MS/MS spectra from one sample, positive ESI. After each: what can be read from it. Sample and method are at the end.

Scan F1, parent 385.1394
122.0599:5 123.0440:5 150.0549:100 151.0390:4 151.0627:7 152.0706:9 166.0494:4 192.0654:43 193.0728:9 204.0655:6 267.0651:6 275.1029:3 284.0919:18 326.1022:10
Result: Tentatively N-Acetyldopamine dimer-2, CC(=O)NC=Cc1ccc2c(c1)OC(c1ccc(O)c(O)c1)C(NC(C)=O)O2 or a related isomer (C20H20N2O6, [M+H]+). Class: Benzodioxanes. Observed at 205 s.
Peak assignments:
326.1022 C18H16NO5+ loss of C2H5NO
284.0919 C16H14NO4+
267.0651 C16H11O4+
204.0655 C11H10NO3+
192.0654 C10H10NO3+
152.0706 C8H10NO2+
150.0549 C8H8NO2+
123.0440 C7H7O2+
122.0599 C7H8NO+
Candidates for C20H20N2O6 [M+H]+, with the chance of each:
N-Acetyldopamine dimer-2, CC(=O)NC=Cc1ccc2c(c1)OC(c1ccc(O)c(O)c1)C(NC(C)=O)O2 21%
CC(=O)NC=Cc1ccc2c(c1)OC(NC(C)=O)C(c1ccc(O)c(O)c1)O2 21%
CC(=O)NC1Oc2ccc(C=C(N)C(C)=O)cc2OC1c1ccc(O)c(O)c1 4%
something else 54%

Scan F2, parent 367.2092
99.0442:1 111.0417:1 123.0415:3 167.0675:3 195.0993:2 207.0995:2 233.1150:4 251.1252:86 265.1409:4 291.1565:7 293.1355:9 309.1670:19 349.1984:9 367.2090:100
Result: Ion C18H32NaO6+, likely [M+Na]+ of C18H32O6; structure open. Observed at 209 s.
Peak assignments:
367.2090 C18H32NaO6+ (precursor)
349.1984 C18H30NaO5+ loss of H2O
309.1670 C15H26NaO5+ loss of C3H6O
293.1355 C14H22NaO5+ loss of C4H10O
291.1565 C15H24NaO4+ loss of C3H8O2
265.1409 C13H22NaO4+
251.1252 C12H20NaO4+
233.1150 C12H18NaO3+

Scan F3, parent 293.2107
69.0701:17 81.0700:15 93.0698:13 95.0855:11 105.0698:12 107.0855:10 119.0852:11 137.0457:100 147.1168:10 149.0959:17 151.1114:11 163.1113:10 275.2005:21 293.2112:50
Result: The ion is C18H29O3+. Class: Fatty Acyls. Observed at 208 s.
Peak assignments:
293.2112 C18H29O3+ (precursor)
275.2005 C18H27O2+ loss of H2O
163.1113 C11H15O+
151.1114 C10H15O+
149.0959 C10H13O+
147.1168 C11H15+
119.0852 C9H11+
107.0855 C8H11+
105.0698 C8H9+
95.0855 C7H11+
93.0698 C7H9+
81.0700 C6H9+
69.0701 C5H9+

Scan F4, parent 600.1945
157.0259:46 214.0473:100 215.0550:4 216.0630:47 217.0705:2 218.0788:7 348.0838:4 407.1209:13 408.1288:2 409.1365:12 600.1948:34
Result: Tentative composition C30H31N3NaO9+. Observed at 215 s.
Peak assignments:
600.1948 C30H31N3NaO9+ (precursor)
409.1365 C20H22N2NaO6+
407.1209 C20H20N2NaO6+
218.0788 C10H13NNaO3+
216.0630 C10H11NNaO3+
215.0550 C9H11O6+
214.0473 C10H9NNaO3+
157.0259 C8H6NaO2+
Candidates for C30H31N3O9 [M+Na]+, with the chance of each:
CC(=O)NCCc1ccc2c(c1)OC(c1ccc3c(c1)OC(c1ccc(O)c(O)c1)C(NC(C)=O)O3)C(NC(C)=O)O2 10%
CC(=O)NCCc1ccc2c(c1)OC(NC(C)=O)C(c1ccc3c(c1)OC(NC(C)=O)C(c1ccc(O)c(O)c1)O3)O2 7%
CC(=O)NCCc1ccc2c(c1)OC(NC(C)=O)C(c1ccc3c(c1)OC(c1ccc(O)c(O)c1)C(NC(C)=O)O3)O2 5%
CC(=O)NCCc1ccc2c(c1)OC(c1ccc3c(c1)OC(NC(C)=O)C(c1ccc(O)c(O)c1)O3)C(NC(C)=O)O2 4%
something else 74%

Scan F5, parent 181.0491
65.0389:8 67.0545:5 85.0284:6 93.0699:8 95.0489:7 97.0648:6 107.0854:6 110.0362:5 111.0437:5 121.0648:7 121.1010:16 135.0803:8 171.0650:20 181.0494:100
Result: The ion is C9H9O4+. Observed at 223 s.
Peak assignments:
181.0494 C9H9O4+ (precursor)
111.0437 C6H7O2+ loss of C3H2O2
110.0362 C6H6O2+•
97.0648 C6H9O+ loss of C3O3
95.0489 C6H7O+ loss of C3H2O3
93.0699 C7H9+ loss of C2O4
85.0284 C4H5O2+ loss of C5H4O2
67.0545 C5H7+
65.0389 C5H5+

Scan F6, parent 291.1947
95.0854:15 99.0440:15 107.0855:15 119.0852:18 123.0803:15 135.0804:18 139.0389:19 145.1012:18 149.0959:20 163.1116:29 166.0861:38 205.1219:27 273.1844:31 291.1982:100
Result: Mass differences fit H2O to 273.1844. By mass alone: 163.1116 C11H15O+, 149.0959 C10H13O+, 145.1012 C11H13+, 139.0389 C7H7O3+, 135.0804 C9H11O+, 123.0803 C8H11O+, 119.0852 C9H11+, 107.0855 C8H11+, 99.0440 C5H7O2+, 95.0854 C7H11+. Observed at 211 s.

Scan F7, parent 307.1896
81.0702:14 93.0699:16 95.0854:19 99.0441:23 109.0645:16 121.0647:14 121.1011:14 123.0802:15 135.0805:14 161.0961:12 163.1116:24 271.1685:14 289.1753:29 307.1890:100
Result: The ion is C18H27O4+. Observed at 218 s.
Peak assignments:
307.1890 C18H27O4+ (precursor)
271.1685 C18H23O2+ loss of 2 H2O
163.1116 C11H15O+
161.0961 C11H13O+
135.0805 C9H11O+
123.0802 C8H11O+
121.0647 C8H9O+
109.0645 C7H9O+
99.0441 C5H7O2+
95.0854 C7H11+
93.0699 C7H9+
81.0702 C6H9+

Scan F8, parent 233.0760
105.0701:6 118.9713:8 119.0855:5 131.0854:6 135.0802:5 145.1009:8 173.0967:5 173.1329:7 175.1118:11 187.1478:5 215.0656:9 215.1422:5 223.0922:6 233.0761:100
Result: Mass differences fit H2O to 215.0656. By mass alone: 145.1009 C11H13+, 131.0854 C10H11+, 119.0855 C9H11+, 105.0701 C8H9+. Observed at 197 s.

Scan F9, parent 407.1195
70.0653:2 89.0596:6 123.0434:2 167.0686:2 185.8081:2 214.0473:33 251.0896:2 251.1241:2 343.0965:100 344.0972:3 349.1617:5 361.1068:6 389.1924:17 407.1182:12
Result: Tentative composition C20H20N2NaO6+. Another ion of the same compound would help confirm this. Observed at 203 s.

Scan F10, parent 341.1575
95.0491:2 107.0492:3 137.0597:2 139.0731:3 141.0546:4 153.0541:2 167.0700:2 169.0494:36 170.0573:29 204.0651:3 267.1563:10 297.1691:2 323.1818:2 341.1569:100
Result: Mass differences fit C2H2O3 to 267.1563. By mass alone: 169.0494 C8H9O4+, 141.0546 C7H9O3+, 107.0492 C7H7O+, 95.0491 C6H7O+. Tentative formulas, best first: C15H26NaO7+ 0.08. Observed at 203 s.

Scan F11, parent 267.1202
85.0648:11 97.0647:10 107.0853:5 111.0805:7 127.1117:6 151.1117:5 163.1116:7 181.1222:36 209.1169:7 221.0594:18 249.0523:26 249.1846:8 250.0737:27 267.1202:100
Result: Ion C12H20NaO5+, likely [M+Na]+ of C12H20O5; structure open. A better scan would help confirm this. Observed at 202 s.
Peak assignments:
267.1202 C12H20NaO5+ (precursor)
209.1169 C12H17O3+ loss of H3NaO2
181.1222 C11H17O2+ loss of CH3NaO3
163.1116 C11H15O+
151.1117 C10H15O+
127.1117 C8H15O+
111.0805 C7H11O+
107.0853 C8H11+
97.0647 C6H9O+
85.0648 C5H9O+

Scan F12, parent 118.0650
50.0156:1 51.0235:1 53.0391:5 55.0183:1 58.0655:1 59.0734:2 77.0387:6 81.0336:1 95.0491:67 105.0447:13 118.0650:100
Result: Tentative composition C8H8N+. Observed at 205 s.

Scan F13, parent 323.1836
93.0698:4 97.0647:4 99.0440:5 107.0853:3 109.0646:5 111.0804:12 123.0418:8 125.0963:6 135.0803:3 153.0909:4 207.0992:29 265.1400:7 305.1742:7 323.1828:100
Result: Mass differences fit H2O to 305.1742. By mass alone: 135.0803 C9H11O+, 125.0963 C8H13O+, 111.0804 C7H11O+, 109.0646 C7H9O+, 107.0853 C8H11+, 99.0440 C5H7O2+, 97.0647 C6H9O+, 93.0698 C7H9+. Tentative formulas, best first: C16H28NaO5+ 0.17. Observed at 211 s.

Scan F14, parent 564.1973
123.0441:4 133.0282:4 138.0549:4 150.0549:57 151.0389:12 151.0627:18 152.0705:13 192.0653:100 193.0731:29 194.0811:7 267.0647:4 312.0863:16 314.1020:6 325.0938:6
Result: By mass alone: 152.0705 C8H10NO2+. Tentative formulas, best first: C29H30N3O9+ 0.23. Observed at 210 s.

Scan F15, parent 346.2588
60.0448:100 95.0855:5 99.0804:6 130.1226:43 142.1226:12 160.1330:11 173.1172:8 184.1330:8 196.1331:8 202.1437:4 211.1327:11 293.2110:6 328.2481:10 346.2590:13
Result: Ion C18H36NO5+, likely [M+H]+ of C18H35NO5; structure open. A better scan would help confirm this. Observed at 221 s.
Peak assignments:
346.2590 C18H36NO5+ (precursor)
328.2481 C18H34NO4+ loss of H2O
293.2110 C18H29O3+ loss of 2 H2O + NH3
202.1437 C10H20NO3+
184.1330 C10H18NO2+
173.1172 C9H17O3+
160.1330 C8H18NO2+
142.1226 C8H16NO+
130.1226 C7H16NO+
99.0804 C6H11O+
95.0855 C7H11+
60.0448 C2H6NO+

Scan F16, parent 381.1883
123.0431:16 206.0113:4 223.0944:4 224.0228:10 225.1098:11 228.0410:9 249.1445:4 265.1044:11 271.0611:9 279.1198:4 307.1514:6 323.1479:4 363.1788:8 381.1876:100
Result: Mass differences fit H2O to 363.1788. Observed at 198 s.

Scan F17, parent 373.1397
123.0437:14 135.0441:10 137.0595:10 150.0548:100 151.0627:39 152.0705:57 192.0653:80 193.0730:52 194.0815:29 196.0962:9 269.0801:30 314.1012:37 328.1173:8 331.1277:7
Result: Tentative composition C19H21N2O6+. Observed at 212 s.
Peak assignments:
331.1277 C17H19N2O5+ loss of C2H2O
328.1173 C18H18NO5+ loss of CH3NO
314.1012 C17H16NO5+ loss of C2H5NO
269.0801 C16H13O4+
196.0962 C10H14NO3+
194.0815 C10H12NO3+
193.0730 C10H11NO3+•
192.0653 C10H10NO3+
152.0705 C8H10NO2+
151.0627 C8H9NO2+•
150.0548 C8H8NO2+
137.0595 C8H9O2+
135.0441 C8H7O2+
123.0437 C7H7O2+

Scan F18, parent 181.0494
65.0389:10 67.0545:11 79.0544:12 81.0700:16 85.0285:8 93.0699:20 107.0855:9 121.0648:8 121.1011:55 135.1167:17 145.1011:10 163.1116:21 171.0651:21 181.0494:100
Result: The ion is C9H9O4+. Observed at 200 s.

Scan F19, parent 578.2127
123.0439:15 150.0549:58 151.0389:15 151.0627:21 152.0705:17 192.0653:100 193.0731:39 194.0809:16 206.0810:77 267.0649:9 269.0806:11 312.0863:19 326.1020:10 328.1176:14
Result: Tentatively CC(=O)NCCc1ccc2c(c1)OC(c1ccc3c(c1)OC(NC(C)=O)C(c1ccc(O)c(O)c1)O3)C(NC(C)=O)O2 or a related isomer (C30H31N3O9, [M+H]+). Class: Benzodioxanes. Observed at 214 s.
Peak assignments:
328.1176 C18H18NO5+
326.1020 C18H16NO5+
312.0863 C17H14NO5+
269.0806 C16H13O4+
267.0649 C16H11O4+
206.0810 C11H12NO3+
194.0809 C10H12NO3+
193.0731 C10H11NO3+•
192.0653 C10H10NO3+
152.0705 C8H10NO2+
151.0627 C8H9NO2+•
151.0389 C8H7O3+
150.0549 C8H8NO2+
123.0439 C7H7O2+
Candidates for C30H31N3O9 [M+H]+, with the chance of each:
CC(=O)NCCc1ccc2c(c1)OC(NC(C)=O)C(c1ccc3c(c1)OC(NC(C)=O)C(c1ccc(O)c(O)c1)O3)O2 11%
CC(=O)NCCc1ccc2c(c1)OC(c1ccc3c(c1)OC(NC(C)=O)C(c1ccc(O)c(O)c1)O3)C(NC(C)=O)O2 11%
CC(=O)NCCc1ccc2c(c1)OC(c1ccc3c(c1)OC(c1ccc(O)c(O)c1)C(NC(C)=O)O3)C(NC(C)=O)O2 11%
CC(=O)NCCc1ccc2c(c1)OC(NC(C)=O)C(c1ccc3c(c1)OC(c1ccc(O)c(O)c1)C(NC(C)=O)O3)O2 10%
something else 57%

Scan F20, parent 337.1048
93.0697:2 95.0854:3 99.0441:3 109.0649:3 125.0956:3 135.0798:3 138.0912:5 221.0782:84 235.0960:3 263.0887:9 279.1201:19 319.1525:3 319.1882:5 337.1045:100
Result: Tentative composition C18H18NaO5+. A better scan would help confirm this. Observed at 212 s.
Peak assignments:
337.1045 C18H18NaO5+ (precursor)
221.0782 C10H14NaO4+

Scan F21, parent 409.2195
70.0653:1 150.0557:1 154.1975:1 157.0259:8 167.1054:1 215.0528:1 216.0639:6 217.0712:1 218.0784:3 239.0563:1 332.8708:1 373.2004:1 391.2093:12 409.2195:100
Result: Tentative composition C20H34NaO7+. Observed at 198 s.
Peak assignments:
409.2195 C20H34NaO7+ (precursor)
391.2093 C20H32NaO6+ loss of H2O
217.0712 C9H13O6+
215.0528 C7H12NaO6+
Candidates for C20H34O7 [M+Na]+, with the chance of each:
Rhodojaponin VI, CC1(O)CC23CC(O)C4(O)C(C(O)C(O)C4(C)C)C(C)(O)C2CCC1C3O 10%
Kalmitoxin I, CC1(O)CC23C(O)C1CCC2C(C)(O)C1CC(O)C(C)(C)C1(O)C(O)C3O 5%
something else 85%

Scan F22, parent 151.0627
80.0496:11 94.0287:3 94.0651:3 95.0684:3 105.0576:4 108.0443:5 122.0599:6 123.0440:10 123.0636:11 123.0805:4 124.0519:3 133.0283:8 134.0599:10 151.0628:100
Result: Mass differences fit HCN to 124.0519, CH2O2 to 105.0576. By mass alone: 123.0440 C7H7O2+, 122.0599 C7H8NO+, 108.0443 C6H6NO+, 94.0651 C6H8N+, 94.0287 C5H4NO+, 80.0496 C5H6N+. Observed at 221 s.

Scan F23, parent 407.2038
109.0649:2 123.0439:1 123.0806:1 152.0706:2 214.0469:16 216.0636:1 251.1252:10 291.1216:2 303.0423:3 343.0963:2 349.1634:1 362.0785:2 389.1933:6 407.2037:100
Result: Tentative composition C20H32NaO7+. Observed at 210 s.
Peak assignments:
407.2037 C20H32NaO7+ (precursor)
389.1933 C20H30NaO6+ loss of H2O
251.1252 C12H20NaO4+
214.0469 C9H10O6+•
123.0806 C8H11O+
123.0439 C7H7O2+
109.0649 C7H9O+

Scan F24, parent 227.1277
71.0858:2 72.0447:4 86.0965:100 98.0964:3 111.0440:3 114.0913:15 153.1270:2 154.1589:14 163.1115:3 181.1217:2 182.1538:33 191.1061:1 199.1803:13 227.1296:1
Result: By mass alone: 86.0965 C5H12N+. Often a marker: 86.0965 (leucine or isoleucine immonium); isomers are possible. Observed at 212 s.

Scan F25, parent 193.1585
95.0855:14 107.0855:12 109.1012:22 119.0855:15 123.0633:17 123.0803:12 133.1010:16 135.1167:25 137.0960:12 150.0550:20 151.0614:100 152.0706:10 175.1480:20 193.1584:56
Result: The ion is C13H21O+. Observed at 197 s.
Peak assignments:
193.1584 C13H21O+ (precursor)
175.1480 C13H19+ loss of H2O
137.0960 C9H13O+ loss of C4H8
135.1167 C10H15+ loss of C3H6O
133.1010 C10H13+ loss of C3H8O
123.0803 C8H11O+ loss of C5H10
119.0855 C9H11+ loss of C4H10O
109.1012 C8H13+ loss of C5H8O
107.0855 C8H11+ loss of C5H10O
95.0855 C7H11+ loss of C6H10O
Candidates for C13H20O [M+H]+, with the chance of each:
Ionone, CC(=O)C=CC1C(C)=CCCC1(C)C 25%
beta-ionone, CC(=O)C=CC1=C(C)CCCC1(C)C 13%
1-(2,6,6-trimethylcyclohex-3-en-1-yl)but-2-en-1-one, CC=CC(=O)C1C(C)C=CCC1(C)C 13%
something else 49%

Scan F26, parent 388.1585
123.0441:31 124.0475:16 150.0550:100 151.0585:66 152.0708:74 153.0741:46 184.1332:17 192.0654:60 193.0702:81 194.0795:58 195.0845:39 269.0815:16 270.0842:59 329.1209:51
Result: By mass alone: 152.0708 C8H10NO2+, 123.0441 C7H7O2+. Observed at 216 s.

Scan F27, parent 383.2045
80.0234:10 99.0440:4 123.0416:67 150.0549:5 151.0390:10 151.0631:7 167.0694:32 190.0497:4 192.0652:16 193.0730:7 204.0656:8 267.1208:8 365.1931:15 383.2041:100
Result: Tentative composition C18H32NaO7+. Observed at 224 s.
Peak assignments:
383.2041 C18H32NaO7+ (precursor)
365.1931 C18H30NaO6+ loss of H2O
267.1208 C12H20NaO5+
167.0694 C9H11O3+
151.0390 C8H7O3+
123.0416 C5H8NaO2+
99.0440 C5H7O2+

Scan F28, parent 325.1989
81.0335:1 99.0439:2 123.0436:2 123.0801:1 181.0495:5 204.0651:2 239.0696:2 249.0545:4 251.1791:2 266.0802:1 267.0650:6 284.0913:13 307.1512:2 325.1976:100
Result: Tentative composition C16H30NaO5+. Another ion of the same compound would help confirm this. Observed at 200 s.

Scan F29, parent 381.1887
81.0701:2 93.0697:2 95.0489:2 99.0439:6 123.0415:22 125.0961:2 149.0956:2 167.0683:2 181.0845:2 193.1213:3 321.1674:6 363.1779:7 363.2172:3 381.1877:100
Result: Mass differences fit H2O to 363.1779, C2H4O2 to 321.1674. Tentative formulas, best first: C18H30NaO7+ 0.54. The first would be C18H30O7 as [M+Na]+. Under C18H30NaO7+: assigned ions: 363.1779 C18H28NaO6+, 321.1674 C16H26NaO5+, 193.1213 C12H17O2+, 167.0683 C7H12NaO3+, 149.0956 C10H13O+, 125.0961 C8H13O+, 123.0415 C5H8NaO2+, 99.0439 C5H7O2+, 95.0489 C6H7O+, 93.0697 C7H9+, 81.0701 C6H9+. Observed at 225 s.

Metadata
Source given for the study: environmental samples
Instrument: Q Exactive
Preparation in this study: Extraction in 7:3 MeOH:water (bulk) or 9:1 ethanol:water (swabs), Oasis HLB SPE, Vanquish UHPLC Kinetex C18, Q Exactive positive-mode DDA.
Method: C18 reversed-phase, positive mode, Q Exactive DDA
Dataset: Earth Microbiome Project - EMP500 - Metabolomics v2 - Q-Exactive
